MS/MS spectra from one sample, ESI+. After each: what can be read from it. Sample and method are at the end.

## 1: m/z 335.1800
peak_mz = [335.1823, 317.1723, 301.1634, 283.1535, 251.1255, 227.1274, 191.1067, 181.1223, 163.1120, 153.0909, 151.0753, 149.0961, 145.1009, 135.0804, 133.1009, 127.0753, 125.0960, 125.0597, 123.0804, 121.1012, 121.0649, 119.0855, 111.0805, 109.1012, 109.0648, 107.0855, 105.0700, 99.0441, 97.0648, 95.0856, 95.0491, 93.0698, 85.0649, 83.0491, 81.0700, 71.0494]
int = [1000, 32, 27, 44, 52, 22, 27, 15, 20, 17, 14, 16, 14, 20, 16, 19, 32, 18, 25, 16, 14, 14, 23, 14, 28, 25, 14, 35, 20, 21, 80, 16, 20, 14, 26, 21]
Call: Small ions: 163.1120 C11H15O+, 145.1009 C11H13+, 133.1009 C10H13+, 119.0855 C9H11+, 109.1012 C8H13+, 107.0855 C8H11+, 105.0700 C8H9+, 95.0856 C7H11+, 93.0698 C7H9+, 81.0700 C6H9+, 71.0494 C4H7O+. tR 2.3 min.

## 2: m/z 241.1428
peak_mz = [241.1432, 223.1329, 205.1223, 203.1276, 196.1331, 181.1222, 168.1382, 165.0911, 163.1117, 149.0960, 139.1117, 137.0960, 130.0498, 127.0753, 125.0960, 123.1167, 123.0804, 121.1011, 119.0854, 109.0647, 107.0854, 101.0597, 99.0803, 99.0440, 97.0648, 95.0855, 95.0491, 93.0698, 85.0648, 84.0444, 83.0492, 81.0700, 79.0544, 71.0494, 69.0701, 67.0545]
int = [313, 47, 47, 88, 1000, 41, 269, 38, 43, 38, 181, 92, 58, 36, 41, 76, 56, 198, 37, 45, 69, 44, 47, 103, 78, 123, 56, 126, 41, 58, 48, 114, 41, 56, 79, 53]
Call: Best ion formula, uncertain: C13H21O4+. Some main peaks are unassigned, so the spectrum may be mixed. tR 2.4 min.

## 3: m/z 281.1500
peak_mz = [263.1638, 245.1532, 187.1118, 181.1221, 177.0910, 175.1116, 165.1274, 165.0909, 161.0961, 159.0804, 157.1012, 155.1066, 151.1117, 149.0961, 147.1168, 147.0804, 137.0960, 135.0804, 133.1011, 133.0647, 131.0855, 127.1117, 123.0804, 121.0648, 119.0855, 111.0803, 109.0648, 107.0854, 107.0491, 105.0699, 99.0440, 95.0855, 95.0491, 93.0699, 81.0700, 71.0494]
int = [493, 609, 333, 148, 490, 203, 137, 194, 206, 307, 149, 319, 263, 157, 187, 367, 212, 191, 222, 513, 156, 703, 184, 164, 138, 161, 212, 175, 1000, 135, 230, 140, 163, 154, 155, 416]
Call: Small ions: 157.1012 C12H13+, 147.1168 C11H15+, 133.1011 C10H13+, 131.0855 C10H11+, 119.0855 C9H11+, 107.0854 C8H11+, 105.0699 C8H9+, 95.0855 C7H11+, 93.0699 C7H9+, 81.0700 C6H9+, 71.0494 C4H7O+. tR 2.3 min.

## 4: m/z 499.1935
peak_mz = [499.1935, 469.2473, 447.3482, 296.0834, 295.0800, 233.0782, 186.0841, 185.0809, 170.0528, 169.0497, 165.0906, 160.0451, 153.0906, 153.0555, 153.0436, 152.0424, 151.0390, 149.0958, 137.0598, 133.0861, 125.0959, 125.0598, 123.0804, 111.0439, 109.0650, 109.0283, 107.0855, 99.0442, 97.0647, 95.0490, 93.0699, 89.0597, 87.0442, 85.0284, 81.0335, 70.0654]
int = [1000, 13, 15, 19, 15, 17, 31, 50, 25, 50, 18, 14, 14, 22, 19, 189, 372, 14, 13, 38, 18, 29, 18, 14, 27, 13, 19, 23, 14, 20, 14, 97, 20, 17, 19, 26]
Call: Likely formula C25H32O9 ([M+Na]+, ion C25H32NaO9+). Another ion of the same compound would help confirm this. tR 2.4 min.
Annotated peaks: m/z 81.0335 C5H5O+; m/z 85.0284 C4H5O2+; m/z 87.0442 C4H7O2+; m/z 89.0597 C4H9O2+; m/z 95.0490 C6H7O+; m/z 99.0442 C5H7O2+; m/z 107.0855 C8H11+; m/z 109.0650 C7H9O+; m/z 125.0598 C7H9O2+; m/z 133.0861 C6H13O3+; m/z 151.0390 C8H7O3+; m/z 153.0555 C8H9O3+; m/z 165.0906 C10H13O2+; m/z 169.0497 C8H9O4+; m/z 185.0809 C9H13O4+; m/z 233.0782 C11H14NaO4+; m/z 499.1935 C25H32NaO9+ (precursor)

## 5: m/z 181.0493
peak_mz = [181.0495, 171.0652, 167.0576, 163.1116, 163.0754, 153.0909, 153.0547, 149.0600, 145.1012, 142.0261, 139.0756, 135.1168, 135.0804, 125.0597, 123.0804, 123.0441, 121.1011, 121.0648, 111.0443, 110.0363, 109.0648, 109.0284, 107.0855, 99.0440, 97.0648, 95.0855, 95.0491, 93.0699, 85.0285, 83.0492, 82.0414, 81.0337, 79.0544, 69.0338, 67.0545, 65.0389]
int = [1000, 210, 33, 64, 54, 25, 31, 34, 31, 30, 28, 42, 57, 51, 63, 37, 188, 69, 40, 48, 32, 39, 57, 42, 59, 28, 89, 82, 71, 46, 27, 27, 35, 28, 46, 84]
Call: Tentatively Syringic acid, COc1cc(C(=O)O)cc(OC)c1O (C9H10O5, [M+H-H2O]+). tR 2.3 min.
Chance of each structure for C9H10O5 [M+H-H2O]+: Syringic acid, COc1cc(C(=O)O)cc(OC)c1O (55%); 3-Hydroxy-4,5-dimethoxybenzoic acid, COc1cc(C(=O)O)cc(O)c1OC (5%); something else (40%)
Annotated peaks: m/z 65.0389 C5H5+; m/z 67.0545 C5H7+; m/z 69.0338 C4H5O+; m/z 79.0544 C6H7+; m/z 81.0337 C5H5O+; m/z 83.0492 C5H7O+ loss of C4H2O3; m/z 85.0285 C4H5O2+ loss of C5H4O2; m/z 93.0699 C7H9+ loss of C2O4; m/z 95.0491 C6H7O+ loss of C3H2O3; m/z 97.0648 C6H9O+ loss of C3O3; m/z 99.0440 C5H7O2+ loss of C4H2O2; m/z 109.0284 C6H5O2+ loss of C3H4O2; m/z 109.0648 C7H9O+ loss of C2O3; m/z 110.0363 C6H6O2+•; m/z 111.0443 C6H7O2+ loss of C3H2O2; m/z 123.0441 C7H7O2+ loss of C2H2O2; m/z 125.0597 C7H9O2+ loss of C2O2; m/z 142.0261 C6H6O4+•; m/z 153.0547 C8H9O3+ loss of CO; m/z 181.0495 C9H9O4+ (precursor)

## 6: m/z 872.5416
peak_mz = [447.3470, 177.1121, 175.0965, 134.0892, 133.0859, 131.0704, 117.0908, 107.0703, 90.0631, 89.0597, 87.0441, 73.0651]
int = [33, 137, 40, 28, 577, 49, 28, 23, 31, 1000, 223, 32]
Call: Likely OCCOCCOCCOCCOCCOCCOCCOCCOCCOCCOCCOCCOCCOCCOCCOCCOCCOCCOCCO (C38H78O20, [M+NH4]+). Class: Organooxygen compounds. tR 2.3 min.
Chance of each structure for C38H78O20 [M+NH4]+: OCCOCCOCCOCCOCCOCCOCCOCCOCCOCCOCCOCCOCCOCCOCCOCCOCCOCCOCCO (73%); something else (27%)
Annotated peaks: m/z 87.0441 C4H7O2+; m/z 89.0597 C4H9O2+; m/z 131.0704 C6H11O3+; m/z 133.0859 C6H13O3+; m/z 175.0965 C8H15O4+; m/z 177.1121 C8H17O4+

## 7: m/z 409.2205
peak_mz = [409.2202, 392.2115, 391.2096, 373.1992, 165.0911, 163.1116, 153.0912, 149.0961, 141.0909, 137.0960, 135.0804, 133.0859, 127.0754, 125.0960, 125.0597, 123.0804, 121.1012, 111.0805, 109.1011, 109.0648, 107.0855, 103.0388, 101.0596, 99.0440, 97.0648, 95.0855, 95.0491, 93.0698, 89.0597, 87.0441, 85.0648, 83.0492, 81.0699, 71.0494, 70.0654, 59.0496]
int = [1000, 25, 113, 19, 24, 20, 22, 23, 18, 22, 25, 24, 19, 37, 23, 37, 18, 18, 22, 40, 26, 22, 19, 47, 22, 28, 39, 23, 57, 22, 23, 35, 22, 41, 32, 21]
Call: Mass differences fit H2O to 391.2096, 2 H2O to 373.1992. Small ions: 109.1011 C8H13+, 107.0855 C8H11+, 103.0388 C4H7O3+, 95.0855 C7H11+, 93.0698 C7H9+, 89.0597 C4H9O2+, 87.0441 C4H7O2+, 81.0699 C6H9+, 71.0494 C4H7O+, 70.0654 C4H8N+, 59.0496 C3H7O+. tR 2.3 min.

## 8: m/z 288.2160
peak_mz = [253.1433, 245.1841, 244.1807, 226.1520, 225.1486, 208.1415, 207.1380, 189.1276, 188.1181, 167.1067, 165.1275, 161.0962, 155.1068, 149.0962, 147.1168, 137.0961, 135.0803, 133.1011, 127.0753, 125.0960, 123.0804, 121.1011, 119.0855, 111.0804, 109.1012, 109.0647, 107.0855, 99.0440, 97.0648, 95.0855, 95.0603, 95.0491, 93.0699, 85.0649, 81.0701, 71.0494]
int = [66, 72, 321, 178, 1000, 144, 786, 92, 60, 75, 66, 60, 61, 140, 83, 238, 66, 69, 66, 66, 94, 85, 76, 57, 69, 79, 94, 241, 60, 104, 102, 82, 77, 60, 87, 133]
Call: Likely formula C15H26O4 ([M+NH4]+, ion C15H30NO4+). tR 2.3 min.
Annotated peaks: m/z 71.0494 C4H7O+; m/z 81.0701 C6H9+; m/z 85.0649 C5H9O+; m/z 93.0699 C7H9+; m/z 95.0491 C6H7O+; m/z 95.0855 C7H11+; m/z 97.0648 C6H9O+; m/z 99.0440 C5H7O2+; m/z 107.0855 C8H11+; m/z 109.0647 C7H9O+; m/z 109.1012 C8H13+; m/z 111.0804 C7H11O+; m/z 119.0855 C9H11+; m/z 127.0753 C7H11O2+; m/z 133.1011 C10H13+; m/z 137.0961 C9H13O+; m/z 147.1168 C11H15+; m/z 149.0962 C10H13O+; m/z 155.1068 C9H15O2+; m/z 189.1276 C13H17O+ loss of C2H13NO3; m/z 207.1380 C13H19O2+ loss of C2H11NO2; m/z 225.1486 C13H21O3+ loss of C2H9NO

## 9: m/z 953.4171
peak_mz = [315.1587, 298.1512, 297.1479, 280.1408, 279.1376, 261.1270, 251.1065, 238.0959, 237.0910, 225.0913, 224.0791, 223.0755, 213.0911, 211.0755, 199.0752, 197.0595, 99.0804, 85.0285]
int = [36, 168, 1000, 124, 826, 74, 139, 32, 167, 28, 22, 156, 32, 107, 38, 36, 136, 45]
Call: Best ion formula, uncertain: C50H65O18+. tR 2.4 min.
Chance of each structure for C25H32O9 [2M+H]+: OCC1OC(OC2CCc3ccc(O)c(c3)-c3cc(ccc3O)CCC(O)C2)C(O)C(O)C1O (24%); something else (76%)
Annotated peaks: m/z 85.0285 C4H5O2+; m/z 99.0804 C6H11O+; m/z 211.0755 C14H11O2+; m/z 223.0755 C15H11O2+; m/z 237.0910 C16H13O2+; m/z 251.1065 C17H15O2+; m/z 261.1270 C19H17O+; m/z 279.1376 C19H19O2+; m/z 297.1479 C19H21O3+

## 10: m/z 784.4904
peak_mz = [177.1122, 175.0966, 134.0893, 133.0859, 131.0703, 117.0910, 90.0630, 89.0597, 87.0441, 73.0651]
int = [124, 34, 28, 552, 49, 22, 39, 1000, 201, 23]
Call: Likely HO-PEG17-OH, OCCOCCOCCOCCOCCOCCOCCOCCOCCOCCOCCOCCOCCOCCOCCOCCOCCO (C34H70O18, [M+NH4]+). tR 2.3 min.
Chance of each structure for C34H70O18 [M+NH4]+: HO-PEG17-OH, OCCOCCOCCOCCOCCOCCOCCOCCOCCOCCOCCOCCOCCOCCOCCOCCOCCO (87%); something else (13%)
Annotated peaks: m/z 87.0441 C4H7O2+; m/z 89.0597 C4H9O2+; m/z 131.0703 C6H11O3+; m/z 133.0859 C6H13O3+; m/z 177.1122 C8H17O4+

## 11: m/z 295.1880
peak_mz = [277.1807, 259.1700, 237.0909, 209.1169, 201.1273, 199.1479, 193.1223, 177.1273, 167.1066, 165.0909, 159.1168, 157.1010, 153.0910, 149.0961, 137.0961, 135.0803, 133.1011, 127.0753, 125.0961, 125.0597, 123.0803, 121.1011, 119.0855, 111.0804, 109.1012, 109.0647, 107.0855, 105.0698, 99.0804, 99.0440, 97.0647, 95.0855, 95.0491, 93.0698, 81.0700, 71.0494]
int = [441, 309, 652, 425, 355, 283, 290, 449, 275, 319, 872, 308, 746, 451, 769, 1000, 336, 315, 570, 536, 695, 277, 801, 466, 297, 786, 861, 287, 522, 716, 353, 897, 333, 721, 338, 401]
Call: Likely formula C17H26O4 ([M+H]+, ion C17H27O4+). tR 2.3 min.
Annotated peaks: m/z 71.0494 C4H7O+; m/z 81.0700 C6H9+; m/z 93.0698 C7H9+; m/z 95.0491 C6H7O+; m/z 95.0855 C7H11+; m/z 97.0647 C6H9O+; m/z 99.0440 C5H7O2+; m/z 99.0804 C6H11O+; m/z 105.0698 C8H9+; m/z 107.0855 C8H11+; m/z 109.0647 C7H9O+; m/z 109.1012 C8H13+; m/z 111.0804 C7H11O+; m/z 119.0855 C9H11+; m/z 125.0597 C7H9O2+; m/z 127.0753 C7H11O2+; m/z 133.1011 C10H13+; m/z 137.0961 C9H13O+; m/z 149.0961 C10H13O+; m/z 153.0910 C9H13O2+; m/z 157.1010 C12H13+; m/z 159.1168 C12H15+; m/z 165.0909 C10H13O2+; m/z 167.1066 C10H15O2+; m/z 177.1273 C12H17O+; m/z 193.1223 C12H17O2+; m/z 199.1479 C15H19+ loss of C2H8O4; m/z 201.1273 C14H17O+ loss of C3H10O3; m/z 209.1169 C12H17O3+ loss of C5H10O; m/z 259.1700 C17H23O2+ loss of 2 H2O; m/z 277.1807 C17H25O3+ loss of H2O

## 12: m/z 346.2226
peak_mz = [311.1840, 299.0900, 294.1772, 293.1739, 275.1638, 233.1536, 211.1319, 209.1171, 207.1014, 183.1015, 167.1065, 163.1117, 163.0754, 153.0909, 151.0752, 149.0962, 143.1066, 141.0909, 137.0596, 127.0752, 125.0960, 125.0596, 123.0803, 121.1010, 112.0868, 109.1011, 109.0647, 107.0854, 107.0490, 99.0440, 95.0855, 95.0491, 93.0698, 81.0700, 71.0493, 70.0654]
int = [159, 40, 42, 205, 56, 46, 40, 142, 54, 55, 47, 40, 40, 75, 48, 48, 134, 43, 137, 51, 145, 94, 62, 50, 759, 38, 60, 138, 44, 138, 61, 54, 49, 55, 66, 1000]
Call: Best ion formula, uncertain: C17H32NO6+. This scan alone may not settle the call. tR 2.3 min.
Annotated peaks: m/z 71.0493 C4H7O+; m/z 81.0700 C6H9+; m/z 93.0698 C7H9+; m/z 95.0491 C6H7O+; m/z 95.0855 C7H11+; m/z 99.0440 C5H7O2+; m/z 107.0490 C7H7O+; m/z 107.0854 C8H11+; m/z 109.0647 C7H9O+; m/z 125.0596 C7H9O2+; m/z 127.0752 C7H11O2+; m/z 137.0596 C8H9O2+; m/z 141.0909 C8H13O2+; m/z 143.1066 C8H15O2+; m/z 149.0962 C10H13O+; m/z 151.0752 C9H11O2+; m/z 153.0909 C9H13O2+; m/z 163.1117 C11H15O+; m/z 167.1065 C10H15O2+; m/z 183.1015 C10H15O3+; m/z 211.1319 C12H19O3+; m/z 233.1536 C15H21O2+; m/z 275.1638 C17H23O3+ loss of H9NO3; m/z 293.1739 C17H25O4+ loss of 2 H2O + NH3; m/z 311.1840 C17H27O5+ loss of H2O + NH3

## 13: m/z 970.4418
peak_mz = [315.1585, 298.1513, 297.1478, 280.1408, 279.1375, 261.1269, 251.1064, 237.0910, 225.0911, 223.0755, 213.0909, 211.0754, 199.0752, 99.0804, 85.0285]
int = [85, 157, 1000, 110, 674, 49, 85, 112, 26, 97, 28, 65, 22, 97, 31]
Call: Likely formula C25H32O9 ([2M+NH4]+, ion C50H68NO18+). Another ion of the same compound would help confirm this. tR 2.4 min.
Annotated peaks: m/z 99.0804 C6H11O+; m/z 211.0754 C14H11O2+; m/z 223.0755 C15H11O2+; m/z 237.0910 C16H13O2+; m/z 251.1064 C17H15O2+; m/z 261.1269 C19H17O+; m/z 279.1375 C19H19O2+; m/z 297.1478 C19H21O3+; m/z 315.1585 C19H23O4+

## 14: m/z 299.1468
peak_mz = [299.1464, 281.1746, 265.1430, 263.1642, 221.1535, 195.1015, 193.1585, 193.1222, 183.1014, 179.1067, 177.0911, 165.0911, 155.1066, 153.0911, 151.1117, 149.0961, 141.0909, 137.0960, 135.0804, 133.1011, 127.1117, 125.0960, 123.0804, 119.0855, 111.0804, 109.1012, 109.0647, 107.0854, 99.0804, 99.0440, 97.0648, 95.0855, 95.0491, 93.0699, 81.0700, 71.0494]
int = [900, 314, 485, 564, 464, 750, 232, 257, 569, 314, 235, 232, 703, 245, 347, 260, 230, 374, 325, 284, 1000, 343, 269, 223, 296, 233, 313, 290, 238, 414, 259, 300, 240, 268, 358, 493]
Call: Small ions: 133.1011 C10H13+, 119.0855 C9H11+, 109.1012 C8H13+, 107.0854 C8H11+, 95.0855 C7H11+, 93.0699 C7H9+, 81.0700 C6H9+, 71.0494 C4H7O+. tR 2.4 min.

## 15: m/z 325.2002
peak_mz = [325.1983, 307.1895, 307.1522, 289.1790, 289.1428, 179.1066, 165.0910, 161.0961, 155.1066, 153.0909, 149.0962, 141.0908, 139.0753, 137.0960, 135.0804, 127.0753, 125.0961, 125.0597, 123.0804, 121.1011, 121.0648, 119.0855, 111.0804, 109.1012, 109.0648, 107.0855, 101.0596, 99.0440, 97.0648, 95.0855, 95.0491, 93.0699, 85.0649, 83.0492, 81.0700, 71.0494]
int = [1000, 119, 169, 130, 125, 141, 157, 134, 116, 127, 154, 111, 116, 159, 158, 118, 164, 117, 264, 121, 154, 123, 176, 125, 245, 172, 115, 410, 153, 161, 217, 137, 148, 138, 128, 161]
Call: Mass differences fit H2O to 307.1895, 2 H2O to 289.1790. Ranked ion formulas (unconfirmed): C18H29O5+ 0.86. If C18H29O5+: peaks explained: 307.1895 C18H27O4+, 289.1790 C18H25O3+, 179.1066 C11H15O2+, 165.0910 C10H13O2+, 161.0961 C11H13O+, 155.1066 C9H15O2+, 153.0909 C9H13O2+, 149.0962 C10H13O+, 141.0908 C8H13O2+, 139.0753 C8H11O2+, 137.0960 C9H13O+, 127.0753 C7H11O2+, 125.0597 C7H9O2+, 121.0648 C8H9O+, 119.0855 C9H11+, 111.0804 C7H11O+, 109.1012 C8H13+, 109.0648 C7H9O+, 107.0855 C8H11+, 101.0596 C5H9O2+, 99.0440 C5H7O2+, 97.0648 C6H9O+, 95.0855 C7H11+, 95.0491 C6H7O+, 93.0699 C7H9+, 85.0649 C5H9O+, 83.0492 C5H7O+, 81.0700 C6H9+, 71.0494 C4H7O+. tR 2.3 min.

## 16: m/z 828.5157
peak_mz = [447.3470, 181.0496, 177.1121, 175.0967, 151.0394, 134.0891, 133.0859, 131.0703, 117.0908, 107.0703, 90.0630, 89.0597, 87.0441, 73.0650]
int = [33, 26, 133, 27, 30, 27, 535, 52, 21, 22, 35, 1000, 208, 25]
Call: Likely OCCOCCOCCOCCOCCOCCOCCOCCOCCOCCOCCOCCOCCOCCOCCOCCOCCOCCO (C36H74O19, [M+NH4]+). Class: Organooxygen compounds. tR 2.3 min.
Chance of each structure for C36H74O19 [M+NH4]+: OCCOCCOCCOCCOCCOCCOCCOCCOCCOCCOCCOCCOCCOCCOCCOCCOCCOCCO (70%); something else (30%)
Annotated peaks: m/z 87.0441 C4H7O2+; m/z 89.0597 C4H9O2+; m/z 131.0703 C6H11O3+; m/z 133.0859 C6H13O3+; m/z 177.1121 C8H17O4+

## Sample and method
Organism: Homo sapiens
Instrument: Q Exactive
Sample: extract: ethanol-water (9:1); method: C18 reverse phase, positive ESI, Q Exactive; time: day 6; material: oral cavity swab
MassIVE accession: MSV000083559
